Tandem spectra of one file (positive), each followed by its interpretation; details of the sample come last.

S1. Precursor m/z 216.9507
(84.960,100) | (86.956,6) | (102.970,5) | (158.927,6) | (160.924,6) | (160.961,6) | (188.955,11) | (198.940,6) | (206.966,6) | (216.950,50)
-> Reads as inorganic or metal-containing ion. Estimated probability 0.80.

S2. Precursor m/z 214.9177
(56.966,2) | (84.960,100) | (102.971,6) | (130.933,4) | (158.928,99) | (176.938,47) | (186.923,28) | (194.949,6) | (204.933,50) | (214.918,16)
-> Reads as inorganic or metal-containing ion. Estimated probability 0.80.

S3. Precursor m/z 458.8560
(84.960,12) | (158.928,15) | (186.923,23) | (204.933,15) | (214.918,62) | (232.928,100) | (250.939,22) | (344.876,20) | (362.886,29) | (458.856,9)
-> Reads as inorganic or metal-containing ion. Estimated probability 0.80.

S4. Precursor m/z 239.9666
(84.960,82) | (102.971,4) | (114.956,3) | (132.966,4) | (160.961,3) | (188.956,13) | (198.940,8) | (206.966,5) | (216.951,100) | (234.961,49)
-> Reads as inorganic or metal-containing ion. Estimated probability 0.80.

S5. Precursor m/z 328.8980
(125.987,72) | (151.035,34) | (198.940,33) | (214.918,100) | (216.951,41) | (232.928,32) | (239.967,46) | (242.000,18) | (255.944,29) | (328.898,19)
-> Reads as inorganic or metal-containing ion. Estimated probability 0.80.

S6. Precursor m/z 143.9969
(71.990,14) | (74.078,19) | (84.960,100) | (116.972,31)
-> Reads as inorganic or metal-containing ion. Estimated probability 0.65.

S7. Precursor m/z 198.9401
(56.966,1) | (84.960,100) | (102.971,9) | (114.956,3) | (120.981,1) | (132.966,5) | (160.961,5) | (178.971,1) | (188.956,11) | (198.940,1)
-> Reads as inorganic or metal-containing ion. Estimated probability 0.80.

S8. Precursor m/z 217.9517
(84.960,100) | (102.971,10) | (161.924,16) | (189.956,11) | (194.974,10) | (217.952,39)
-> Reads as inorganic or metal-containing ion. Estimated probability 0.65.
